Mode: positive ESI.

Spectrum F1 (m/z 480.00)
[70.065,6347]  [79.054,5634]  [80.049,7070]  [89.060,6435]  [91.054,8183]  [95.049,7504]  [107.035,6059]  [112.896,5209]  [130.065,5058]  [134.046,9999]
By mass alone: 134.046 C5H4N5+, 130.065 C9H8N+, 107.035 C4H3N4+, 95.049 C6H7O+, 91.054 C7H7+, 89.060 C4H9O2+, 80.049 C5H6N+, 79.054 C6H7+, 70.065 C4H8N+. Possible markers: 130.065 (indole methylene), 91.054 (benzyl or tropylium), 89.060 (polyethylene glycol unit). It comes off at 2.4 min.

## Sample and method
Source given for the study: Water
Material: river water passive sampler extract
Method: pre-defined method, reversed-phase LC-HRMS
Keywords: Network
MassIVE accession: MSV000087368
